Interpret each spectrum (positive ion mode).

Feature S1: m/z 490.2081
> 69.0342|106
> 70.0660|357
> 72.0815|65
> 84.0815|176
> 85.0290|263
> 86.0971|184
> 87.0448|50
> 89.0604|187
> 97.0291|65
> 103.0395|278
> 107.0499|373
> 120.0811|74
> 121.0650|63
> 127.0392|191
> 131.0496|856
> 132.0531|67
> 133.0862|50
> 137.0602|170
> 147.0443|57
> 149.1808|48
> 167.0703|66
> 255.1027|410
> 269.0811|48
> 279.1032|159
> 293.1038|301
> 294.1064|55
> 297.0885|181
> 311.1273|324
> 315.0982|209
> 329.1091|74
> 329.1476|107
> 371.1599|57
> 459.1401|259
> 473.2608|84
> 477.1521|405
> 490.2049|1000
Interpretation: Small ions: 133.0862 C6H13O3+, 127.0392 C6H7O3+, 121.0650 C8H9O+, 120.0811 C8H10N+, 107.0499 C7H7O+, 103.0395 C4H7O3+, 97.0291 C5H5O2+, 89.0604 C4H9O2+, 87.0448 C4H7O2+, 86.0971 C5H12N+, 85.0290 C4H5O2+, 84.0815 C5H10N+, 72.0815 C4H10N+, 69.0342 C4H5O+. Commonly read as 89.0604 (polyethylene glycol unit), 86.0971 (leucine or isoleucine immonium), 84.0815 (lysine or pipecolate immonium), though other structures fit. No formula scored well. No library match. Retention 512 s.

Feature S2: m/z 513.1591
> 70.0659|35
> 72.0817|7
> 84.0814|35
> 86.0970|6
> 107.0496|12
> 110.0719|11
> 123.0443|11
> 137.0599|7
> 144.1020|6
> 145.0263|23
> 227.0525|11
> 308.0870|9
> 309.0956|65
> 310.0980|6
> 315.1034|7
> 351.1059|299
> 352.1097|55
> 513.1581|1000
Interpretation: Precursor loses C6H10O5 to 351.1059. Small ions: 84.0814 C5H10N+, 70.0659 C4H8N+. No formula scored well. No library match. Retention 512 s.

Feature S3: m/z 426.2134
> 69.0345|51 C4H5O+
> 70.0662|199 C4H8N+
> 72.0815|46 C4H10N+
> 80.9299|28
> 81.0346|40
> 84.0814|119 C5H10N+
> 85.0291|119 C4H5O2+
> 86.0970|112 C5H12N+
> 97.0290|29
> 98.0972|468 C6H12N+
> 99.0448|35
> 107.0498|1000 C7H7O+
> 108.0529|28
> 109.0287|124 C6H5O2+
> 114.0919|52 C6H12NO+
> 116.0708|29
> 121.0650|237 C8H9O+
> 123.0447|367 C7H7O2+
> 124.0476|42
> 124.0764|26
> 126.9180|29
> 127.0394|123 C6H7O3+
> 130.0659|32
> 136.0759|30
> 137.0602|404 C8H9O2+
> 138.0640|55
> 158.1182|33
> 167.0699|35
> 187.0609|63 C8H11O5+
> 205.0712|45 C8H13O6+
> 247.0820|52 C10H15O7+ (loss of C11H17NO)
> 290.1399|37
> 298.0781|30
> 361.9690|31
> 384.1582|35
> 426.2143|433 C21H32NO8+ (precursor)
Interpretation: Ion formula probably C21H32NO8+. Retention 513 s.

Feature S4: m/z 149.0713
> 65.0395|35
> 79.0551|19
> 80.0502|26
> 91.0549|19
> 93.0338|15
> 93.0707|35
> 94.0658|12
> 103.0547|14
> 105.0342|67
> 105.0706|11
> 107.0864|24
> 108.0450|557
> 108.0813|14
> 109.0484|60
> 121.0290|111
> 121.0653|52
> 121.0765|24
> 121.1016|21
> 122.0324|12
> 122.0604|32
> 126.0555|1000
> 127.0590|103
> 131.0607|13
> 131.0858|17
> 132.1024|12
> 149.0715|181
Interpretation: Ion formula probably C8H9N2O+. Much of the strong signal is not assigned to this ion. Retention 514 s.

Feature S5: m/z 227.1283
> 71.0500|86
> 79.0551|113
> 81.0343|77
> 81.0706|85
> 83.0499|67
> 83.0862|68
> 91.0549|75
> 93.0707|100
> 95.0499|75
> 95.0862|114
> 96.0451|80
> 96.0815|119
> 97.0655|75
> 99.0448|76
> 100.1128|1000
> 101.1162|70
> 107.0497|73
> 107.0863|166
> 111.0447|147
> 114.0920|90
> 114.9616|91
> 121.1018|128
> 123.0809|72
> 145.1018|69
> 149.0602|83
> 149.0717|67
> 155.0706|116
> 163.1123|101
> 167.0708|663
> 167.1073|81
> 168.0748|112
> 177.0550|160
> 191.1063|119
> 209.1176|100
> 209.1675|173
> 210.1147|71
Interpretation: The ion is C12H19O4+. Possibly formed in the source. Retention 514 s.

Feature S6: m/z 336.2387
> 67.0549|121 C5H7+
> 69.0344|436 C4H5O+
> 71.0500|135 C4H7O+
> 79.0548|258 C6H7+
> 81.0706|118 C6H9+
> 84.0816|1000
> 85.0292|606 C4H5O2+
> 85.0846|512
> 93.0706|255 C7H9+
> 95.0859|119 C7H11+
> 97.0289|126 C5H5O2+
> 107.0498|361 C7H7O+
> 109.0290|321 C6H5O2+
> 120.0813|151
> 121.1015|485 C9H13+
> 127.0392|135 C6H7O3+
> 137.0605|209 C8H9O2+ (loss of C8H25NO4)
> 138.0675|147 C8H10O2+•
> 139.0506|107
> 139.0756|144 C8H11O2+ (loss of C8H23NO4)
> 141.1024|118
> 141.1276|257 C9H17O+ (loss of C7H17NO5)
> 151.0390|233 C8H7O3+ (loss of C8H27NO3)
> 151.0755|112 C9H11O2+ (loss of C7H23NO4)
> 177.0336|366
> 191.0712|153
> 215.0700|113
> 233.0811|883
> 237.1494|268 C14H21O3+ (loss of C2H13NO3)
> 255.1593|590
> 256.1633|131
> 273.1710|137 C14H25O5+ (loss of C2H9NO)
> 289.1080|264
> 291.1812|130 C14H27O6+ (loss of C2H7N)
> 318.1918|129
> 319.1664|435
Interpretation: Ion formula probably C16H34NO6+. Retention 514 s.

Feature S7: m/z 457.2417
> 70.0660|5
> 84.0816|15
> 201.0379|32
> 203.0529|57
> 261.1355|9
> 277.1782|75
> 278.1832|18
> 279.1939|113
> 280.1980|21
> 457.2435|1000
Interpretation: Precursor loses C6H12O6 to 277.1782. Small ions: 84.0816 C5H10N+. No formula scored well. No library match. Retention 514 s.

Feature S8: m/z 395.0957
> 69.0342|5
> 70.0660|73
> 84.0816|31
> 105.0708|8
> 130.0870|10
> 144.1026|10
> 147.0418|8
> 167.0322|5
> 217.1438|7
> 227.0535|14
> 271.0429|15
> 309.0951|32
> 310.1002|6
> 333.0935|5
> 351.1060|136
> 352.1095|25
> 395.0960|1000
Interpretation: Precursor loses CO2 to 351.1060, C3H2O3 to 309.0951. Small ions: 144.1026 C7H14NO2+, 130.0870 C6H12NO2+, 105.0708 C8H9+, 84.0816 C5H10N+, 70.0660 C4H8N+. Commonly read as 84.0816 (lysine or pipecolate immonium), 70.0660 (proline immonium), though other structures fit. No formula scored well. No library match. Retention 515 s.

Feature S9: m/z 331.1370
> 69.0343|12 C4H5O+
> 71.0501|11 C4H7O+
> 74.0611|64
> 79.0552|10
> 81.0344|17 C5H5O+
> 85.0294|30 C4H5O2+
> 86.0971|14
> 93.0708|47 C7H9+
> 95.0499|14 C6H7O+
> 95.0863|17 C7H11+
> 98.9849|267
> 107.0495|91 C7H7O+
> 107.0863|16 C8H11+
> 116.9953|12
> 119.0864|10
> 120.0818|19
> 121.0656|36 C8H9O+
> 122.0609|41
> 123.0813|11 C8H11O+
> 127.0397|10
> 134.0972|14
> 135.0450|13 C8H7O2+ (loss of C5H17NaO6)
> 135.1177|16 C10H15+ (loss of C3H9NaO8)
> 137.0600|15 C8H9O2+ (loss of C5H15NaO6)
> 140.0712|13
> 164.0709|15
> 173.0455|38 C7H9O5+ (loss of C6H15NaO3)
> 174.9939|11
> 176.9896|19
> 179.0715|14 C10H11O3+ (loss of C3H13NaO5)
> 180.0790|14
> 252.9975|10
> 253.1568|44
> 301.1084|10
> 313.1161|18
> 331.1382|1000 C13H24NaO8+ (precursor)
Interpretation: Ion formula probably C13H24NaO8+. Another ion of the same compound would help confirm this. Retention 515 s.

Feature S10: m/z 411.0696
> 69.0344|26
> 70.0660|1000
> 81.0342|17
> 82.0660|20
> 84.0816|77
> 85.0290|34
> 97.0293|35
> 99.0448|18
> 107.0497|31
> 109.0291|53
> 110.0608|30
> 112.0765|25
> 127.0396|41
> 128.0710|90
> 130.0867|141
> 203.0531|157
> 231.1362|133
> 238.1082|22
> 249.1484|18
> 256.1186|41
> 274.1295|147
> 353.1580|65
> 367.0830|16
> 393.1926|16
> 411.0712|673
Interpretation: Small ions: 130.0867 C6H12NO2+, 128.0710 C6H10NO2+, 109.0291 C6H5O2+, 84.0816 C5H10N+, 70.0660 C4H8N+. Commonly read as 70.0660 (proline immonium), though other structures fit. No formula scored well. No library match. Retention 515 s.

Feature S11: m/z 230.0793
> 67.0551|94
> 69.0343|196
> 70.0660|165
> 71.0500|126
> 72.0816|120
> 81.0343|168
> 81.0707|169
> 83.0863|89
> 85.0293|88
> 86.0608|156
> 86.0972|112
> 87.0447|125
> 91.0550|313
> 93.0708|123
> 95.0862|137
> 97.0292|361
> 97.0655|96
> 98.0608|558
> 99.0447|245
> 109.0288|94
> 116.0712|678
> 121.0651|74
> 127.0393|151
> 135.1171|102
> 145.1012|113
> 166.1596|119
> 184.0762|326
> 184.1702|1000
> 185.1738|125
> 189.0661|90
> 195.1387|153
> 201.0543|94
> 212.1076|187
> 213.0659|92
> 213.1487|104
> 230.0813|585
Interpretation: Small ions: 127.0393 C6H7O3+, 121.0651 C8H9O+, 116.0712 C5H10NO2+, 109.0288 C6H5O2+, 99.0447 C5H7O2+, 98.0608 C5H8NO+, 97.0655 C6H9O+, 97.0292 C5H5O2+, 95.0862 C7H11+, 93.0708 C7H9+, 91.0550 C7H7+, 87.0447 C4H7O2+, 86.0972 C5H12N+, 86.0608 C4H8NO+, 85.0293 C4H5O2+, 83.0863 C6H11+, 81.0707 C6H9+, 81.0343 C5H5O+, 72.0816 C4H10N+, 69.0343 C4H5O+. Commonly read as 91.0550 (benzyl or tropylium), though other structures fit. No formula scored well. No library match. Retention 515 s.

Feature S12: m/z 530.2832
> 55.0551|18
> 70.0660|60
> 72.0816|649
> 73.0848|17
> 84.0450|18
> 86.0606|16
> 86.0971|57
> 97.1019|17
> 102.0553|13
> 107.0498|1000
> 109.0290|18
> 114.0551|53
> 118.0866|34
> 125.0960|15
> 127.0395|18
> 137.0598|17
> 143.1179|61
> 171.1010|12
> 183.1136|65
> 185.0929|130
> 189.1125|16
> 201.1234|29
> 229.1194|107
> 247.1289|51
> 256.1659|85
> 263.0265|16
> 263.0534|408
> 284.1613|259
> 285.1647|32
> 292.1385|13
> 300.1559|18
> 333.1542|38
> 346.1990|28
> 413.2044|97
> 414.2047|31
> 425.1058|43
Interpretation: Small ions: 114.0551 C5H8NO2+, 107.0498 C7H7O+, 86.0971 C5H12N+, 72.0816 C4H10N+, 70.0660 C4H8N+. No formula scored well. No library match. Retention 516 s.

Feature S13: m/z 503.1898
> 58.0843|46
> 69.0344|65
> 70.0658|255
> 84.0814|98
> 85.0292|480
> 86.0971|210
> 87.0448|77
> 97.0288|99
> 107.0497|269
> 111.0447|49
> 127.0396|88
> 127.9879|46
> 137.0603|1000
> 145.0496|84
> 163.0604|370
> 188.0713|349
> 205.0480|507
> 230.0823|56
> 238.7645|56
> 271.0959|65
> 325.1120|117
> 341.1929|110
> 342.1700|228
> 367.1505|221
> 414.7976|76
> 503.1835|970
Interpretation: Small ions: 127.0396 C6H7O3+, 107.0497 C7H7O+, 97.0288 C5H5O2+, 87.0448 C4H7O2+, 86.0971 C5H12N+, 85.0292 C4H5O2+, 84.0814 C5H10N+, 70.0658 C4H8N+. Commonly read as 86.0971 (leucine or isoleucine immonium), 70.0658 (proline immonium), though other structures fit. No formula scored well. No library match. Retention 516 s.

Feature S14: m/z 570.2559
> 70.0658|139
> 85.0289|50 C4H5O2+
> 91.0548|50 C7H7+
> 107.0496|199 C7H7O+
> 117.0344|47 C8H5O+
> 119.0496|78 C8H7O+
> 123.0446|53 C7H7O2+
> 133.0285|175 C8H5O2+
> 137.0605|305 C8H9O2+
> 145.0289|303 C9H5O2+
> 147.0436|52
> 149.0597|88 C9H9O2+
> 151.0392|212 C8H7O3+
> 161.0602|60 C10H9O2+
> 165.0544|46
> 167.0710|425 C9H11O3+
> 175.0394|88 C10H7O3+
> 175.0742|46
> 177.0551|1000 C10H9O3+
> 178.0581|44
> 179.0707|269 C10H11O3+
> 180.0429|39
> 181.0506|247 C9H9O4+
> 183.0654|210 C9H11O4+
> 189.0916|51 C12H13O2+
> 193.0498|46 C10H9O4+
> 195.0659|50 C10H11O4+
> 201.0548|396 C12H9O3+
> 219.1024|737 C13H15O3+
> 220.1057|60
> 225.0766|537 C11H13O5+
> 306.7736|43
> 325.1086|68
> 355.1183|274
> 487.1598|49
> 570.2554|43 C27H40NO12+ (precursor)
Interpretation: Likely formula C27H36O12 ([M+NH4]+, ion C27H40NO12+). Retention 516 s.

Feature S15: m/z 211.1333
> 67.0551|492 C5H7+ (loss of C7H12O3)
> 69.0707|596 C5H9+ (loss of C7H10O3)
> 71.0500|376 C4H7O+ (loss of C8H12O2)
> 79.0550|238 C6H7+ (loss of C6H12O3)
> 81.0706|441 C6H9+ (loss of C6H10O3)
> 83.0499|200 C5H7O+ (loss of C7H12O2)
> 85.0291|304 C4H5O2+ (loss of C8H14O)
> 91.0549|605 C7H7+ (loss of C5H12O3)
> 93.0705|323 C7H9+ (loss of C5H10O3)
> 95.0499|352 C6H7O+ (loss of C6H12O2)
> 95.0862|1000 C7H11+ (loss of C5H8O3)
> 97.0655|271 C6H9O+ (loss of C6H10O2)
> 98.0608|572
> 105.0706|327 C8H9+ (loss of C4H10O3)
> 109.0653|209 C7H9O+ (loss of C5H10O2)
> 110.0607|386
> 111.0447|464 C6H7O2+ (loss of C6H12O)
> 113.0603|208 C6H9O2+ (loss of C6H10O)
> 119.0858|226 C9H11+ (loss of C3H8O3)
> 123.0445|342 C7H7O2+ (loss of C5H12O)
> 124.0764|232
> 133.1017|546 C10H13+ (loss of C2H6O3)
> 138.0917|263
> 147.1173|293 C11H15+ (loss of CH2O2 + H2O)
> 148.0761|191
> 152.0709|195
> 165.1276|215 C11H17O+ (loss of CH2O2)
> 166.0865|205
> 166.1230|994
> 175.1121|250 C12H15O+ (loss of 2 H2O)
> 177.0915|228 C11H13O2+ (loss of CH6O)
> 181.0869|297 C10H13O3+ (loss of C2H6)
> 193.1221|419
> 194.0818|486
> 194.1165|267
> 211.1313|339
Interpretation: Likely formula C12H18O3 ([M+H]+, ion C12H19O3+). Retention 517 s.
Possible structures for C12H18O3 [M+H]+ (probability): Jasmonic acid, CCC=CCC1C(=O)CCC1CC(=O)O (0.32); not listed (0.68)

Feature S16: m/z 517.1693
> 205.0478|387 C9H10NaO4+
> 206.0511|39
> 218.0549|7
> 249.0736|5
> 293.1000|41
> 307.1174|23 C14H20NaO6+
> 517.1689|1000 C24H30NaO11+ (precursor)
Interpretation: Likely formula C24H30O11 ([M+Na]+, ion C24H30NaO11+). Retention 517 s.

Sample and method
Sample origin: Cyrtopodium glutiniferum
MS platform: Q Exactive Plus
Preparation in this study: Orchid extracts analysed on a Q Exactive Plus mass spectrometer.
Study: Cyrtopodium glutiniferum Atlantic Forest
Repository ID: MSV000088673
